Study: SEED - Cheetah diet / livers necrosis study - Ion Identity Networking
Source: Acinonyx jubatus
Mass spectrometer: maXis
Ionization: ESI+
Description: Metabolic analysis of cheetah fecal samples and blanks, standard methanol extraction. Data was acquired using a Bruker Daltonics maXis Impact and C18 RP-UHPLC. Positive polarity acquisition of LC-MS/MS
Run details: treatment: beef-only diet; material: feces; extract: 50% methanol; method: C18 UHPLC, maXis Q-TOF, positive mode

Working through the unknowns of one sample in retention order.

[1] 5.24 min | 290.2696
pico 88.076 intens. 151 = C4H10NO+
pico 122.080 intens. 62 = C4H12NO3+
pico 228.230 intens. 58
pico 242.249 intens. 1000 = C15H32NO+ (loss of CH4O2)
pico 243.251 intens. 147
pico 272.259 intens. 44 = C16H34NO2+ (loss of H2O)
pico 290.269 intens. 413 = C16H36NO3+ (precursor)
ID: C16H36NO3+; most likely C16H35NO3 as [M+H]+. No structure assigned.
Structure candidates for C16H35NO3 [M+H]+, most likely first: N,N-bis(2-hydroxyethyl)dodecan-1-amine oxide, CCCCCCCCCCCC[N+]([O-])(CCO)CCO (0.46) | something else (0.54)

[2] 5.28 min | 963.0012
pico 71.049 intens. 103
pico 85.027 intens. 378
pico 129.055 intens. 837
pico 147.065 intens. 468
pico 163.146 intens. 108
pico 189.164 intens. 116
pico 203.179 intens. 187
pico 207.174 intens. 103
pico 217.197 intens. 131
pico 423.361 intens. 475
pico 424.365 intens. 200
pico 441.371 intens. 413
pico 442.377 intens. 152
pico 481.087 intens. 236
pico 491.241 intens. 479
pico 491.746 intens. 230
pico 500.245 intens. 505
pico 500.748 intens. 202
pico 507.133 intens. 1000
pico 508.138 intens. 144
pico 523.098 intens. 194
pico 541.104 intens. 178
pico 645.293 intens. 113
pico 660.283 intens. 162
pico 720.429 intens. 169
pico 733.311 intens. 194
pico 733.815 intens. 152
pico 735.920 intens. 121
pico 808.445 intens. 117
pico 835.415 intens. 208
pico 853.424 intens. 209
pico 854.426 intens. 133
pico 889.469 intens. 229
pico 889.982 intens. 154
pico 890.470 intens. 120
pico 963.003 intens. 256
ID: Fragments with one fitting formula: 147.065 C6H11O4+, 129.055 C6H9O3+, 71.049 C4H7O+. No confident formula. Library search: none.

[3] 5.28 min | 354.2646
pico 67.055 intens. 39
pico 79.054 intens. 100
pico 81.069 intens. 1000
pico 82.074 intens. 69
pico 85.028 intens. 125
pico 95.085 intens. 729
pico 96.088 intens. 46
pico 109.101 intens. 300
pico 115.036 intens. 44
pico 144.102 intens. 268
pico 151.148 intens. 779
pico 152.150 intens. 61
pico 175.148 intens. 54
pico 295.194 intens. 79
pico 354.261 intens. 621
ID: Fragments with one fitting formula: 151.148 C11H19+, 144.102 C7H14NO2+, 109.101 C8H13+, 95.085 C7H11+, 85.028 C4H5O2+, 79.054 C6H7+. No confident formula. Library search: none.

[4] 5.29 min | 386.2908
pico 67.054 intens. 67 = C5H7+
pico 79.054 intens. 28
pico 81.070 intens. 189 = C6H9+
pico 83.086 intens. 117 = C6H11+
pico 85.028 intens. 83 = C4H5O2+
pico 95.086 intens. 860 = C7H11+
pico 96.089 intens. 76
pico 97.102 intens. 70 = C7H13+
pico 109.101 intens. 709 = C8H13+
pico 110.105 intens. 46
pico 123.117 intens. 215 = C9H15+
pico 129.078 intens. 20
pico 144.102 intens. 237 = C7H14NO2+
pico 145.049 intens. 44 = C6H9O4+
pico 145.106 intens. 19
pico 165.164 intens. 317 = C12H21+
pico 166.168 intens. 31
pico 183.174 intens. 394 = C12H23O+
pico 184.179 intens. 42
pico 327.217 intens. 58 = C18H31O5+ (loss of C3H9N)
pico 386.290 intens. 1000 = C21H40NO5+ (precursor)
ID: C21H40NO5+; most likely C21H39NO5 as [M+H]+. No structure assigned.

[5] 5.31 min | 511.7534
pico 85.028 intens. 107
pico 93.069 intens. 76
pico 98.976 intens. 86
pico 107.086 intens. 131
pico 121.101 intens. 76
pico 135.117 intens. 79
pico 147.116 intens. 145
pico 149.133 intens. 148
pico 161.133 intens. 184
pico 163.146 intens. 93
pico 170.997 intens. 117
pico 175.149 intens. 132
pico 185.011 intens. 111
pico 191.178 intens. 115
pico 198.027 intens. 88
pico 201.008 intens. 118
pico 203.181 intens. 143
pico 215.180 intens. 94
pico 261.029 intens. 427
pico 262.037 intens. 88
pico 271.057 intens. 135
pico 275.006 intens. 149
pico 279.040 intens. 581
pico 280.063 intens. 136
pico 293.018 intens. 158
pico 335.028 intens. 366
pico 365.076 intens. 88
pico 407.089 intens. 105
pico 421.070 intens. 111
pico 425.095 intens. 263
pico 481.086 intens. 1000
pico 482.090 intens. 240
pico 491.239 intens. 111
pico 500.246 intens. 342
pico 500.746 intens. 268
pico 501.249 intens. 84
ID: Fragments with one fitting formula: 149.133 C11H17+, 135.117 C10H15+, 121.101 C9H13+, 107.086 C8H11+, 93.069 C7H9+, 85.028 C4H5O2+. No confident formula. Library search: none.

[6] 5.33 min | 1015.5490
pico 97.026 intens. 25
pico 109.100 intens. 38
pico 111.042 intens. 28
pico 129.054 intens. 37
pico 141.017 intens. 84 = C6H5O4+
pico 142.022 intens. 24
pico 147.065 intens. 83 = C6H11O4+
pico 159.029 intens. 45 = C6H7O5+
pico 177.040 intens. 35
pico 177.165 intens. 49
pico 189.164 intens. 27
pico 191.184 intens. 27
pico 201.164 intens. 31
pico 203.179 intens. 48 = C15H23+
pico 205.157 intens. 25
pico 207.174 intens. 26
pico 217.160 intens. 26
pico 217.198 intens. 48
pico 225.075 intens. 34
pico 229.195 intens. 25
pico 279.108 intens. 24
pico 305.087 intens. 32
pico 365.320 intens. 47 = C27H41+
pico 405.353 intens. 192 = C30H45+
pico 406.357 intens. 95
pico 423.363 intens. 1000 = C30H47O+
pico 424.366 intens. 330
pico 425.369 intens. 51
pico 441.371 intens. 55
pico 493.365 intens. 35
pico 511.375 intens. 55
pico 512.387 intens. 22
pico 581.382 intens. 92 = C36H53O6+
pico 582.387 intens. 25
pico 599.394 intens. 126 = C36H55O7+
pico 600.403 intens. 31
ID: C51H83O20+; most likely C51H82O20 as [M+H]+. No structure assigned.

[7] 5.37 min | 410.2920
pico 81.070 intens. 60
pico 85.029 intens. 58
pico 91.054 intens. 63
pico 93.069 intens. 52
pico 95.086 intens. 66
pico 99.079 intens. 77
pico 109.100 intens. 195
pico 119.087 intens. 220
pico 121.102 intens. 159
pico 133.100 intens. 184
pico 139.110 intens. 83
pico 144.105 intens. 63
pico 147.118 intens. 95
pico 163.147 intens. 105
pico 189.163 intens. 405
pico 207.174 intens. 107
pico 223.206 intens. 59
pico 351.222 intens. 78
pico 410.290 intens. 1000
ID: Fragments with one fitting formula: 91.054 C7H7+, 85.029 C4H5O2+, 81.070 C6H9+. Often a marker: 91.054 (benzyl or tropylium); isomers are possible. No confident formula. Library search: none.

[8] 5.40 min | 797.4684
pico 91.038 intens. 60 = C3H7O3+
pico 109.100 intens. 93 = C8H13+
pico 135.119 intens. 67
pico 141.018 intens. 426 = C6H5O4+
pico 142.022 intens. 69
pico 145.049 intens. 86 = C6H9O4+
pico 147.119 intens. 63
pico 159.030 intens. 184
pico 161.135 intens. 79
pico 163.061 intens. 185 = C6H11O5+
pico 163.149 intens. 108
pico 175.149 intens. 119 = C13H19+
pico 177.041 intens. 109
pico 177.165 intens. 170
pico 189.163 intens. 83 = C14H21+
pico 191.180 intens. 86 = C14H23+
pico 201.165 intens. 67
pico 203.179 intens. 319 = C15H23+
pico 204.184 intens. 58
pico 207.175 intens. 110 = C14H23O+
pico 215.180 intens. 142 = C16H23+
pico 217.195 intens. 226 = C16H25+
pico 219.176 intens. 108
pico 221.190 intens. 158 = C15H25O+
pico 229.196 intens. 86 = C17H25+
pico 233.189 intens. 93
pico 245.192 intens. 61
pico 247.207 intens. 184
pico 365.319 intens. 83 = C27H41+
pico 383.328 intens. 71
pico 405.351 intens. 183 = C30H45+
pico 423.362 intens. 1000 = C30H47O+
pico 424.365 intens. 290
pico 441.372 intens. 722 = C30H49O2+
pico 442.376 intens. 241
pico 599.388 intens. 104
ID: [M+H]+ of C42H68O14; a weak lead is Soyasaponin III, CC1(C)CC(O)C2(C)CCC3(C)C(=CCC4C5(C)CCC(OC6OC(C(=O)O)C(O)C(O)C6OC6OC(CO)C(O)C(O)C6O)C(C)(CO)C5CCC43C)C2C1 or something close to it.
Structure candidates for C42H68O14 [M+H]+, most likely first: Soyasaponin III, CC1(C)CC(O)C2(C)CCC3(C)C(=CCC4C5(C)CCC(OC6OC(C(=O)O)C(O)C(O)C6OC6OC(CO)C(O)C(O)C6O)C(C)(CO)C5CCC43C)C2C1 (0.68) | CC1(C)CC2C3=CCC4C5(C)CCC(OC6OC(C(=O)O)C(O)C(O)C6OC6OC(CO)C(O)C(O)C6O)C(C)(CO)C5CCC4(C)C3(C)CCC2(C)CC1O (0.07) | something else (0.25)

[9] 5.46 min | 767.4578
pico 97.027 intens. 62
pico 133.050 intens. 109 = C5H9O4+
pico 135.116 intens. 76 = C10H15+
pico 141.018 intens. 289 = C6H5O4+
pico 149.133 intens. 89 = C11H17+
pico 159.030 intens. 117 = C6H7O5+
pico 161.132 intens. 100 = C12H17+
pico 163.146 intens. 83
pico 175.151 intens. 135
pico 177.042 intens. 105
pico 177.165 intens. 159 = C13H21+
pico 189.161 intens. 108
pico 193.161 intens. 73
pico 195.175 intens. 60
pico 201.164 intens. 147 = C15H21+
pico 203.180 intens. 443 = C15H23+
pico 205.198 intens. 93
pico 207.176 intens. 98
pico 215.180 intens. 126 = C16H23+
pico 217.196 intens. 172 = C16H25+
pico 219.176 intens. 128
pico 221.191 intens. 161 = C15H25O+
pico 229.193 intens. 86
pico 233.190 intens. 130 = C16H25O+
pico 247.206 intens. 123 = C17H27O+
pico 248.206 intens. 65
pico 269.226 intens. 80 = C20H29+
pico 315.269 intens. 68 = C22H35O+
pico 405.349 intens. 150
pico 406.358 intens. 86
pico 411.366 intens. 73
pico 423.362 intens. 1000 = C30H47O+
pico 424.364 intens. 348
pico 441.374 intens. 821 = C30H49O2+
pico 442.378 intens. 299
pico 599.397 intens. 89
ID: Likely Soyasaponin IV, CC1(C)CC(O)C2(C)CCC3(C)C(=CCC4C5(C)CCC(OC6OC(C(=O)O)C(O)C(O)C6OC6OCC(O)C(O)C6O)C(C)(CO)C5CCC43C)C2C1 or a close isomer (C41H66O13, [M+H]+).
Structure candidates for C41H66O13 [M+H]+, most likely first: Soyasaponin IV, CC1(C)CC(O)C2(C)CCC3(C)C(=CCC4C5(C)CCC(OC6OC(C(=O)O)C(O)C(O)C6OC6OCC(O)C(O)C6O)C(C)(CO)C5CCC43C)C2C1 (0.31) | CC1(C)CC(O)C2(C)CCC3(C)C(=CCC4C5(C)CCC(OC6OC(C(=O)O)C(O)C(O)C6OC6OC(CO)C(O)C6O)C(C)(CO)C5CCC43C)C2C1 (0.05) | something else (0.64)

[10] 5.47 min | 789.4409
pico 137.021 intens. 52 = C5H6NaO3+
pico 319.182 intens. 98
pico 331.060 intens. 291 = C20H11O5+
pico 332.065 intens. 87
pico 789.440 intens. 1000 = C41H66NaO13+ (precursor)
ID: Likely Soyasaponin IV, CC1(C)CC(O)C2(C)CCC3(C)C(=CCC4C5(C)CCC(OC6OC(C(=O)O)C(O)C(O)C6OC6OCC(O)C(O)C6O)C(C)(CO)C5CCC43C)C2C1 or a close isomer (C41H66O13, [M+Na]+). This scan alone may not settle the call.
Structure candidates for C41H66O13 [M+Na]+, most likely first: Soyasaponin IV, CC1(C)CC(O)C2(C)CCC3(C)C(=CCC4C5(C)CCC(OC6OC(C(=O)O)C(O)C(O)C6OC6OCC(O)C(O)C6O)C(C)(CO)C5CCC43C)C2C1 (0.19) | something else (0.81)

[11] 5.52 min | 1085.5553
pico 127.040 intens. 39
pico 141.016 intens. 68
pico 145.050 intens. 292 = C6H9O4+
pico 159.030 intens. 86
pico 163.061 intens. 116 = C6H11O5+
pico 177.165 intens. 65 = C13H21+
pico 203.178 intens. 45
pico 281.199 intens. 38
pico 405.356 intens. 242 = C23H49O5+
pico 406.354 intens. 80
pico 423.363 intens. 1000 = C30H47O+
pico 424.368 intens. 406
pico 425.380 intens. 66
pico 441.374 intens. 68 = C30H49O2+
pico 567.404 intens. 130
pico 568.402 intens. 65
pico 581.391 intens. 49
pico 583.398 intens. 42
pico 599.392 intens. 135
pico 600.396 intens. 56
ID: [M+H]+ of C54H84O22; a weak lead is CC1=C(O)C(=O)CC(OC2CC(C)(C)CC3C4=CCC5C6(C)CCC(OC7OC(C(=O)O)C(O)C(O)C7OC7OC(CO)C(O)C(O)C7OC7OC(CO)C(O)C(O)C7O)C(C)(CO)C6CCC5(C)C4(C)CCC23C)O1 or something close to it.
Structure candidates for C54H84O22 [M+H]+, most likely first: CC1=C(O)C(=O)CC(OC2CC(C)(C)CC3C4=CCC5C6(C)CCC(OC7OC(C(=O)O)C(O)C(O)C7OC7OC(CO)C(O)C(O)C7OC7OC(CO)C(O)C(O)C7O)C(C)(CO)C6CCC5(C)C4(C)CCC23C)O1 (0.69) | CC1=C(O)C(=O)CC(OC23CCC(C)(C)CC2C2=CCC4C5(C)CCC(OC6OC(C(=O)O)C(O)C(O)C6OC6OC(CO)C(O)C(O)C6OC6OC(CO)C(O)C(O)C6O)C(C)(CO)C5CCC4(C)C2(C)CC3C)O1 (0.07) | something else (0.24)

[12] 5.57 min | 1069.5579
pico 85.029 intens. 33
pico 127.039 intens. 91 = C6H7O3+
pico 129.054 intens. 50 = C6H9O3+
pico 141.018 intens. 69 = C6H5O4+
pico 145.050 intens. 282 = C6H9O4+
pico 147.066 intens. 62 = C6H11O4+
pico 159.029 intens. 37
pico 163.060 intens. 22
pico 175.149 intens. 28
pico 177.165 intens. 43 = C13H21+
pico 189.164 intens. 36
pico 191.180 intens. 32
pico 201.165 intens. 58 = C15H21+
pico 203.180 intens. 77 = C15H23+
pico 205.158 intens. 36
pico 215.181 intens. 23
pico 217.195 intens. 91 = C16H25+
pico 229.195 intens. 26
pico 305.085 intens. 24
pico 309.119 intens. 22
pico 365.322 intens. 56 = C27H41+
pico 393.357 intens. 22
pico 405.353 intens. 235 = C30H45+
pico 406.356 intens. 80
pico 423.363 intens. 1000 = C30H47O+
pico 424.366 intens. 308
pico 425.371 intens. 63
pico 441.373 intens. 60 = C30H49O2+
pico 442.378 intens. 23
pico 549.391 intens. 26
pico 567.405 intens. 118
pico 568.405 intens. 50
pico 581.384 intens. 95
pico 582.391 intens. 23
pico 599.396 intens. 86 = C36H55O7+
pico 600.397 intens. 41
ID: Likely Soyasaponin bg, CC1=C(O)C(=O)CC(OC2CC(C)(C)CC3C4=CCC5C6(C)CCC(OC7OC(C(=O)O)C(O)C(O)C7OC7OC(CO)C(O)C(O)C7OC7OC(C)C(O)C(O)C7O)C(C)(CO)C6CCC5(C)C4(C)CCC23C)O1 or a close isomer (C54H84O21, [M+H]+).
Structure candidates for C54H84O21 [M+H]+, most likely first: Soyasaponin bg, CC1=C(O)C(=O)CC(OC2CC(C)(C)CC3C4=CCC5C6(C)CCC(OC7OC(C(=O)O)C(O)C(O)C7OC7OC(CO)C(O)C(O)C7OC7OC(C)C(O)C(O)C7O)C(C)(CO)C6CCC5(C)C4(C)CCC23C)O1 (0.72) | something else (0.28)

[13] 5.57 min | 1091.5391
pico 71.051 intens. 16
pico 127.039 intens. 28 = C6H7O3+
pico 145.050 intens. 51 = C6H9O4+
pico 147.064 intens. 19
pico 201.165 intens. 15
pico 331.102 intens. 17 = C14H19O9+
pico 405.356 intens. 19
pico 423.365 intens. 38
pico 441.371 intens. 13
pico 445.126 intens. 10 = C24H22NaO7+
pico 507.136 intens. 113
pico 508.137 intens. 38
pico 523.102 intens. 10
pico 963.441 intens. 11
pico 964.464 intens. 13
pico 965.487 intens. 14
pico 981.473 intens. 13
pico 982.475 intens. 14
pico 1091.541 intens. 1000 = C54H84NaO21+ (precursor)
ID: Likely Soyasaponin bg, CC1=C(O)C(=O)CC(OC2CC(C)(C)CC3C4=CCC5C6(C)CCC(OC7OC(C(=O)O)C(O)C(O)C7OC7OC(CO)C(O)C(O)C7OC7OC(C)C(O)C(O)C7O)C(C)(CO)C6CCC5(C)C4(C)CCC23C)O1 or a close isomer (C54H84O21, [M+Na]+).
Structure candidates for C54H84O21 [M+Na]+, most likely first: Soyasaponin bg, CC1=C(O)C(=O)CC(OC2CC(C)(C)CC3C4=CCC5C6(C)CCC(OC7OC(C(=O)O)C(O)C(O)C7OC7OC(CO)C(O)C(O)C7OC7OC(C)C(O)C(O)C7O)C(C)(CO)C6CCC5(C)C4(C)CCC23C)O1 (0.71) | something else (0.29)

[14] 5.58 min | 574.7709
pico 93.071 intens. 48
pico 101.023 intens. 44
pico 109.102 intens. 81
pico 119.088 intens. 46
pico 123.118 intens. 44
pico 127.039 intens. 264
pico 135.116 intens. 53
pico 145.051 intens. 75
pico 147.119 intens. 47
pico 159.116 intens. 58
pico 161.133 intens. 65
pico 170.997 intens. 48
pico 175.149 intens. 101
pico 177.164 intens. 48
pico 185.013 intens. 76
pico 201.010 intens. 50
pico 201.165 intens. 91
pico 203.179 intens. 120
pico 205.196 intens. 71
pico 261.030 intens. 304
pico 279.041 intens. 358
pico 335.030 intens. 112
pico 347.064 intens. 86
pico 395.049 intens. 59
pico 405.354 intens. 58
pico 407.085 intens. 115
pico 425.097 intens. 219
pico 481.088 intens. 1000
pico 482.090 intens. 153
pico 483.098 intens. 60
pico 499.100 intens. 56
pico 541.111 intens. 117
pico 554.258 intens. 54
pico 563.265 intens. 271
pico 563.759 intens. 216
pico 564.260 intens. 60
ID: Fragments with one fitting formula: 145.051 C7H5N4+, 127.039 C6H7O3+. No confident formula. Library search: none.

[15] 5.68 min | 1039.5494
pico 101.024 intens. 23
pico 127.038 intens. 84
pico 129.055 intens. 41 = C6H9O3+
pico 133.049 intens. 24
pico 141.020 intens. 63
pico 145.049 intens. 286 = C6H9O4+
pico 147.066 intens. 71 = C6H11O4+
pico 159.030 intens. 25
pico 177.162 intens. 30
pico 189.164 intens. 47 = C14H21+
pico 201.163 intens. 51 = C15H21+
pico 203.181 intens. 60
pico 205.158 intens. 32
pico 205.198 intens. 27
pico 215.179 intens. 39
pico 217.194 intens. 62 = C16H25+
pico 227.179 intens. 23
pico 229.195 intens. 31
pico 245.191 intens. 23
pico 257.226 intens. 25
pico 305.086 intens. 31
pico 365.315 intens. 27
pico 405.351 intens. 229 = C30H45+
pico 406.353 intens. 57
pico 423.364 intens. 1000 = C30H47O+
pico 424.366 intens. 304
pico 425.370 intens. 51
pico 441.377 intens. 50
pico 549.394 intens. 33
pico 567.403 intens. 111
pico 568.406 intens. 40
pico 569.410 intens. 22
pico 581.386 intens. 64
pico 582.390 intens. 23
pico 599.395 intens. 60 = C36H55O7+
pico 743.423 intens. 23
ID: Likely 3-Rha(1-2)Ara(1-2)GluA-22-DDMP Soyasaponenol B (NMR), CC1=C(O)C(=O)CC(OC2CC(C)(C)CC3C4=CCC5C6(C)CCC(OC7OC(C(=O)O)C(O)C(O)C7OC7OCC(O)C(O)C7OC7OC(C)C(O)C(O)C7O)C(C)(CO)C6CCC5(C)C4(C)CCC23C)O1 or a close isomer (C53H82O20, [M+H]+). Class: Organooxygen compounds.
Structure candidates for C53H82O20 [M+H]+, most likely first: 3-Rha(1-2)Ara(1-2)GluA-22-DDMP Soyasaponenol B (NMR), CC1=C(O)C(=O)CC(OC2CC(C)(C)CC3C4=CCC5C6(C)CCC(OC7OC(C(=O)O)C(O)C(O)C7OC7OCC(O)C(O)C7OC7OC(C)C(O)C(O)C7O)C(C)(CO)C6CCC5(C)C4(C)CCC23C)O1 (0.80) | something else (0.20)
